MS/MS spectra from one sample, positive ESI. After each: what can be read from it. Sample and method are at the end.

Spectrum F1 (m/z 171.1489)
++++ 50-100% at m/z 72.0446 [C3H6NO+] 88.9526 89.0709 [C3H9N2O+] 171.1490 [C9H19N2O+ (precursor)].
+++ 20-50% at m/z 106.9632.
++ 5-20% at m/z 83.0857 [C6H11+] 100.1120 [C6H14N+] 124.9738 148.9773.
+ 0-5% at m/z 130.0611.
Assignment: C9H19N2O+; most likely C9H18N2O as [M+H]+. No structure assigned. Confidence 0.87. RT = 5.9 min.
Possible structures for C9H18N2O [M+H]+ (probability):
- 3-Cyclohexyl-1,1-dimethylurea, CN(C)C(=O)NC1CCCCC1, p=0.32
- 1-Cyclohexyl-3-ethylurea, CCNC(=O)NC1CCCCC1, p=0.04
- none of these, p=0.64

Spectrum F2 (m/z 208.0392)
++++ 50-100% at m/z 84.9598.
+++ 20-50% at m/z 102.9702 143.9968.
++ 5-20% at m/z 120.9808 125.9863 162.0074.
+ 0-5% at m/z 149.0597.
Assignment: Probably not a sample metabolite as such: calcium adduct ion, CaC7H10N3O2+. Confidence 0.80. RT = 5.9 min

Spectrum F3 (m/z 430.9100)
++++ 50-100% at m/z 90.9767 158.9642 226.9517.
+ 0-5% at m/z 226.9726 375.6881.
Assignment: Reads as inorganic or metal-containing ion. Confidence 0.80. RT = 5.9 min

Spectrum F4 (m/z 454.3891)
++++ 50-100% at m/z 383.3308 [C27H43O+].
+++ 20-50% at m/z 401.3411 [C27H45O2+].
++ 5-20% at m/z 90.9765 147.1163 [C11H15+] 226.1257 227.1792 [C17H23+] 249.9275 384.3345.
Assignment: Tentatively 5beta-cholestane-3alpha,7alpha,12alpha,24-tetrol, CC(C)C(O)CCC(C)C1CCC2C3C(O)CC4CC(O)CCC4(C)C3CC(O)C12C or a related isomer (C27H48O4, [M+NH4]+). Confidence 0.51. RT = 5.9 min.
Possible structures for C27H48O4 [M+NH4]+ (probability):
- 5beta-cholestane-3alpha,7alpha,12alpha,26-tetrol, CC(CO)CCCC(C)C1CCC2C3C(O)CC4CC(O)CCC4(C)C3CC(O)C12C, p=0.25
- Cholestane-3,7,12,25-tetrol, CC(CCCC(C)(C)O)C1CCC2C3C(O)CC4CC(O)CCC4(C)C3CC(O)C12C, p=0.13
- 5beta-cholestane-3alpha,7alpha,12alpha,24-tetrol, CC(C)C(O)CCC(C)C1CCC2C3C(O)CC4CC(O)CCC4(C)C3CC(O)C12C, p=0.04
- 5beta-Cholestane-3alpha,7alpha,12alpha,23-tetrol, CC(C)CC(O)CC(C)C1CCC2C3C(O)CC4CC(O)CCC4(C)C3CC(O)C12C, p=0.04
- none of these, p=0.54

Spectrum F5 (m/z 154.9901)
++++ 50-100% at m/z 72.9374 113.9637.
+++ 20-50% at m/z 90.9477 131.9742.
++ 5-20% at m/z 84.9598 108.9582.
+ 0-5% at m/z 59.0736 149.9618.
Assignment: Reads as inorganic or metal-containing ion. Confidence 0.80. RT = 5.9 min

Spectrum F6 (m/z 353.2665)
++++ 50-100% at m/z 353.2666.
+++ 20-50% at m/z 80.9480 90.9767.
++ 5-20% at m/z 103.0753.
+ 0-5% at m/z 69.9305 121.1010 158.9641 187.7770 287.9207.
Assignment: Fragments with one fitting formula: 121.1010 C9H13+, 103.0753 C5H11O2+. RT = 6.0 min

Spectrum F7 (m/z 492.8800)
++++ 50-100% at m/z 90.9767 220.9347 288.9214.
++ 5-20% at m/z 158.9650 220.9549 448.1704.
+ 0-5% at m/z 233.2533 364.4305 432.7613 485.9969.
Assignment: Reads as inorganic or metal-containing ion. Confidence 0.80. RT = 6.0 min

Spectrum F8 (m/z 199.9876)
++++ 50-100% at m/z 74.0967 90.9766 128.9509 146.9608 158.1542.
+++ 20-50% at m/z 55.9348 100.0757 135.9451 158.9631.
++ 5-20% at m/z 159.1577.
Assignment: Reads as inorganic or metal-containing ion. Confidence 0.80. RT = 6.1 min

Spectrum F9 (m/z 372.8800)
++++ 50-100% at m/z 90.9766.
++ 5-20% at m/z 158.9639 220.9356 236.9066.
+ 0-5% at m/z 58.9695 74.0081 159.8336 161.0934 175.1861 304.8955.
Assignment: Reads as inorganic or metal-containing ion. Confidence 0.80. RT = 6.1 min

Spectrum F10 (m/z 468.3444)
++++ 50-100% at m/z 104.1070 [C5H14NO+].
++ 5-20% at m/z 86.0965 [C5H12N+] 125.0002 [C2H6O4P+] 155.0103 [C3H8O5P+] 184.0737 [C5H15NO4P+] 468.3431 [C23H51NO6P+ (precursor)].
+ 0-5% at m/z 60.0812 98.9840 105.1105 128.9532.
Assignment: Probably LPC O-15:0, C23H50NO6P, as [M+H]+. Confidence 0.72. RT = 6.1 min

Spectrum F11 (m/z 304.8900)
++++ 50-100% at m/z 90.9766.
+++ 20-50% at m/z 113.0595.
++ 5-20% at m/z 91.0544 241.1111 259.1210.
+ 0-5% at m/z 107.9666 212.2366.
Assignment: Reads as inorganic or metal-containing ion. Confidence 0.80. RT = 6.1 min

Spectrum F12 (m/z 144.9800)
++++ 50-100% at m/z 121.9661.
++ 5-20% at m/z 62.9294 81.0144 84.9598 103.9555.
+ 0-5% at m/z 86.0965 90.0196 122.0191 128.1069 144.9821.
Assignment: Reads as inorganic or metal-containing ion. Confidence 0.80. RT = 6.2 min

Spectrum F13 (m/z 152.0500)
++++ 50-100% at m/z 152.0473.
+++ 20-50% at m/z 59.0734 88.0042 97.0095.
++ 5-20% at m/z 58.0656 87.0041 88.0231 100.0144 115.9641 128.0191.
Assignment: Fragments with one fitting formula: 58.0656 C3H8N+. RT = 6.2 min

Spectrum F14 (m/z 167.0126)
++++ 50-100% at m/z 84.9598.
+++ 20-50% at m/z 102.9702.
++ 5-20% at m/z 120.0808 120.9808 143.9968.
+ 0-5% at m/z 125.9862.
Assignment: Reads as inorganic or metal-containing ion. Confidence 0.80. RT = 6.2 min

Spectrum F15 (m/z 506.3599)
++++ 50-100% at m/z 104.1069 [C5H14NO+].
++ 5-20% at m/z 86.0965 [C5H12N+] 124.9995 [C2H6O4P+] 184.0734 [C5H15NO4P+] 506.3601 [C26H53NO6P+ (precursor)].
+ 0-5% at m/z 60.0811 105.1102.
Assignment: Probably LPC O-18:2, C26H52NO6P, as [M+H]+. Confidence 0.78. RT = 6.2 min

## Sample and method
Source: Homo sapiens
Acquired on: Q Exactive
Preparation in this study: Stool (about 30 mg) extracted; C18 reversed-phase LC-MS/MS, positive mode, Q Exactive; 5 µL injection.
Material: feces
Method: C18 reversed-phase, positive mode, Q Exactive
Clinical group: inflammatory bowel disease
Study: SEED - Hyperbaric
Accession: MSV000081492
